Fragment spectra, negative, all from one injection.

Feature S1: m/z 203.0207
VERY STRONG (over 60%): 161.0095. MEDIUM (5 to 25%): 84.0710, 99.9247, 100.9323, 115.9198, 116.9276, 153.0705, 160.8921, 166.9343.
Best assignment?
Formula candidates: C8H11O2S2- (score 0.10, explains 29%). Losses from the precursor: C2H2O to 161.0095. The spectrum may be mixed. It comes off at 16 s. CE 30.

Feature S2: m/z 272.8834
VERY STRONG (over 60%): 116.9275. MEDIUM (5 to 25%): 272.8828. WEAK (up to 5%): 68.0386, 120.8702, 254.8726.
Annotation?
Likely inorganic or metal-containing ion. It comes off at 17 s. CE 30.

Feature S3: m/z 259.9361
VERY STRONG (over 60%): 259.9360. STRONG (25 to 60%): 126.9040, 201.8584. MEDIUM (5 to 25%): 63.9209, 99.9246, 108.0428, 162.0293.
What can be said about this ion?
Likely inorganic or metal-containing ion. The spectrum may be mixed. It comes off at 17 s. CE 30.

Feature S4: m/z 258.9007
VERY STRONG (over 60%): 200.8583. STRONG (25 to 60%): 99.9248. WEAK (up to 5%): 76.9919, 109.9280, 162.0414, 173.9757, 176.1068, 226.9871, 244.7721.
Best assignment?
Likely inorganic or metal-containing ion. It comes off at 18 s. CE 30.

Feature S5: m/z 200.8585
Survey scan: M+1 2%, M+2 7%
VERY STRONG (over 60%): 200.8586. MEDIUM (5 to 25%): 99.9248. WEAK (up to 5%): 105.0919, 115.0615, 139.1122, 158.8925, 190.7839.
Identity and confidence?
Possibly a dimer of the ion at 99.9248. It comes off at 18 s. CE 30.

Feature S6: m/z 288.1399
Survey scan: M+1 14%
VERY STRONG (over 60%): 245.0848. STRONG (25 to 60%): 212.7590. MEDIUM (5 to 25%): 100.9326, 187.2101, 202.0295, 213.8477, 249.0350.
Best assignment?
Formula candidates: C20H18NO- (score 0.72, explains 41%). The first would be C20H19NO as [M-H]-. It comes off at 19 s. CE 30.

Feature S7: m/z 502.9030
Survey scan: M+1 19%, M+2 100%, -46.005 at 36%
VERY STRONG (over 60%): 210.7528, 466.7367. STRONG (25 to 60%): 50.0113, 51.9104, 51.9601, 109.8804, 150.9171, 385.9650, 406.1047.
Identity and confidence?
Likely inorganic or metal-containing ion. It comes off at 24 s. CE 30.

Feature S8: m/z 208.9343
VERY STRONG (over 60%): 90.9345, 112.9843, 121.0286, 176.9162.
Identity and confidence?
Likely inorganic or metal-containing ion. It comes off at 24 s. CE 30.

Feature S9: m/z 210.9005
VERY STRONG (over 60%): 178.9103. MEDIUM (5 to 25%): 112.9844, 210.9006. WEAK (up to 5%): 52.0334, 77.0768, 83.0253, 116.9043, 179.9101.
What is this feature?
Likely inorganic or metal-containing ion. It comes off at 30 s. CE 30.

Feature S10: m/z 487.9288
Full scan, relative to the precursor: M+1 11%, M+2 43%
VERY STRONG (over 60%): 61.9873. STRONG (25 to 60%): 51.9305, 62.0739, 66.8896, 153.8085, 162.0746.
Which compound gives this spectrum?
Likely inorganic or metal-containing ion. It comes off at 33 s. CE 30.

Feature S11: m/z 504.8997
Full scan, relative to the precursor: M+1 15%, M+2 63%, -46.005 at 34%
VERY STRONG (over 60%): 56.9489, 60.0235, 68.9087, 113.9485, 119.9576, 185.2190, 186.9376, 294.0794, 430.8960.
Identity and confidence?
Likely inorganic or metal-containing ion. It comes off at 34 s. CE 30.

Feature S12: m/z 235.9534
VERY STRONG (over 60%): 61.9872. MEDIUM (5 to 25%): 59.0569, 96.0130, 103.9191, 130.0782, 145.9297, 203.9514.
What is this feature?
Likely inorganic or metal-containing ion. The spectrum may be mixed. It comes off at 34 s. CE 30.

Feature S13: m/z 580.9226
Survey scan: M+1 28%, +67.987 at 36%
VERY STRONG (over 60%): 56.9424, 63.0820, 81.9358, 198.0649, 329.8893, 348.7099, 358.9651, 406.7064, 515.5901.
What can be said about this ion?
Likely inorganic or metal-containing ion. It comes off at 40 s. CE 30.

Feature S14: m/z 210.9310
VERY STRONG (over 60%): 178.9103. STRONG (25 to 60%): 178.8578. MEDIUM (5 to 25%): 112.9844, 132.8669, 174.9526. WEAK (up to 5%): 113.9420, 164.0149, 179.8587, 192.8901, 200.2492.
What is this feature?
Likely inorganic or metal-containing ion. The spectrum may be mixed. It comes off at 47 s. CE 30.

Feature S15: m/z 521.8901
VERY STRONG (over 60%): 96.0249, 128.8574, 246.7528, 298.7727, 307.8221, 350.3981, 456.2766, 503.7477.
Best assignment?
Likely inorganic or metal-containing ion. It comes off at 47 s. CE 30.

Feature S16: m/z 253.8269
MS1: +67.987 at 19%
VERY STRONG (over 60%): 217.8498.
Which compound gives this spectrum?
Likely inorganic or metal-containing ion. It comes off at 48 s. CE 30.

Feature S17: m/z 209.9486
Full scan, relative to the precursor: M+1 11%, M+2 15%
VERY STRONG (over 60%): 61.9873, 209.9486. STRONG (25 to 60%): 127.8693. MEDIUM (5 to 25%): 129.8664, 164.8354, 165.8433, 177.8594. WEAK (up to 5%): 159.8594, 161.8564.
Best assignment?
Likely inorganic or metal-containing ion. It comes off at 48 s. CE 30.

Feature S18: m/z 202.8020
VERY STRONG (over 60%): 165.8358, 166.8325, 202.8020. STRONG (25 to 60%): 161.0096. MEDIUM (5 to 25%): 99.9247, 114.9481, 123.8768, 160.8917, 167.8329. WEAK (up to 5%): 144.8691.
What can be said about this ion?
Likely inorganic or metal-containing ion. It comes off at 49 s. CE 30.

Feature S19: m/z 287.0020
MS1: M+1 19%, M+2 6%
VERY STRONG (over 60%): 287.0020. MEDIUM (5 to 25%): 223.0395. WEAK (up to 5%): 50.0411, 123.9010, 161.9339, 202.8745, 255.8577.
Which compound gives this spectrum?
C14H7O5S-; most likely C14H8O5S as [M-H]-. No structure assigned. It comes off at 49 s. CE 30.
Chance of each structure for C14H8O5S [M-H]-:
  9,10-dioxoanthracene-2-sulfonic acid, O=C1c2ccccc2C(=O)c2cc(S(=O)(=O)O)ccc21, p=0.41
  not listed, p=0.59

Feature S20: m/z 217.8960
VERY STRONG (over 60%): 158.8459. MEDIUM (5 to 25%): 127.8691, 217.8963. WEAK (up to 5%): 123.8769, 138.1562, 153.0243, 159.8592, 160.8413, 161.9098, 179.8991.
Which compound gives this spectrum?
Likely inorganic or metal-containing ion. It comes off at 49 s. CE 30.

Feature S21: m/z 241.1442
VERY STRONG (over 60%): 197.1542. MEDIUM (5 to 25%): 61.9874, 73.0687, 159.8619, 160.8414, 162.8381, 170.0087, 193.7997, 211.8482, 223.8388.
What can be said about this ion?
Losses from the precursor: CO2 to 197.1542. It comes off at 49 s. CE 30.

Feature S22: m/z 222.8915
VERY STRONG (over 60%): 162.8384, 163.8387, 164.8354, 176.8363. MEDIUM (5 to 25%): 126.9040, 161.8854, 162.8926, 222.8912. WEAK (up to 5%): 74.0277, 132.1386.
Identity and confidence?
Likely inorganic or metal-containing ion. The spectrum may be mixed. It comes off at 50 s. CE 30.

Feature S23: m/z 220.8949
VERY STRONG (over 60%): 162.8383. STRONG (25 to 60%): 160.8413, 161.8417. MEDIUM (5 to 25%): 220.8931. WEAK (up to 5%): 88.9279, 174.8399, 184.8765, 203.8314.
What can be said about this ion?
Likely inorganic or metal-containing ion. The spectrum may be mixed. It comes off at 50 s. CE 30.

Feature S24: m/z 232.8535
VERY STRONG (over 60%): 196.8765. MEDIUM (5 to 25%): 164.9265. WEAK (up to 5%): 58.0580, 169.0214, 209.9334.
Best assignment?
Likely inorganic or metal-containing ion. It comes off at 50 s. CE 30.

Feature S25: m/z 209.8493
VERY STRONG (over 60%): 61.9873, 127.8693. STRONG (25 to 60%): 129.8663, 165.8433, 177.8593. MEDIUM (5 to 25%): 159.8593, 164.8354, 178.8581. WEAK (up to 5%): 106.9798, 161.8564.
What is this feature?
Likely inorganic or metal-containing ion. The spectrum may be mixed. It comes off at 50 s. CE 30.

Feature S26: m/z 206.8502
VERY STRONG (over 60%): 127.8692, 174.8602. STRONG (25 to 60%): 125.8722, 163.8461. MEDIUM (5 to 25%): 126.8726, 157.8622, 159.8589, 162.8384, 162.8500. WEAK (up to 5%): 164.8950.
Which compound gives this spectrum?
Likely inorganic or metal-containing ion. It comes off at 50 s. CE 30.

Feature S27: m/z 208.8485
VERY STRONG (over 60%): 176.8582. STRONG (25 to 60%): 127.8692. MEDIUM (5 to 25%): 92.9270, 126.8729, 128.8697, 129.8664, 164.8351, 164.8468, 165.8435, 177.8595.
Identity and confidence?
Likely inorganic or metal-containing ion. It comes off at 50 s. CE 30.

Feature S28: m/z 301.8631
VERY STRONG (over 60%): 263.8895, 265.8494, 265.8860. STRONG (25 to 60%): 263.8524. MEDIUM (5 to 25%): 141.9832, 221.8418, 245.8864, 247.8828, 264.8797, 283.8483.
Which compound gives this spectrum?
Likely inorganic or metal-containing ion. The spectrum may be mixed. It comes off at 50 s. CE 30.

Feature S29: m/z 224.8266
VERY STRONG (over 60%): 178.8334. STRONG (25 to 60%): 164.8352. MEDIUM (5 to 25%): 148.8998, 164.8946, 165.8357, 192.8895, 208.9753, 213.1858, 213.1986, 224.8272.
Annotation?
Likely inorganic or metal-containing ion. The spectrum may be mixed. It comes off at 51 s. CE 30.

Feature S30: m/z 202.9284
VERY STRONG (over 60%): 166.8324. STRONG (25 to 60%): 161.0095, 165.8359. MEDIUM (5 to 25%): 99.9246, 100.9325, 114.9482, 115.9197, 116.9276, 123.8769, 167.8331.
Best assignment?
Likely inorganic or metal-containing ion. The spectrum may be mixed. It comes off at 51 s. CE 30.

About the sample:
Mass spectrometer: Thermo Q Exactive HF-X Orbitrap
Study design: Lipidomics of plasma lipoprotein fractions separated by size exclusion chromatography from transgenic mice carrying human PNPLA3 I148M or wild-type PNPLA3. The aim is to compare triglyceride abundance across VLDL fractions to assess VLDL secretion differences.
Run type: pooled QC
Method: reversed phase C30, polarity switching
This injection: material: Blood (plasma); sec fraction: QC Pool; chromatography: Reversed phase; Thermo Accucore C30 (150 x 2.1 mm, 2.6 µm)
Study: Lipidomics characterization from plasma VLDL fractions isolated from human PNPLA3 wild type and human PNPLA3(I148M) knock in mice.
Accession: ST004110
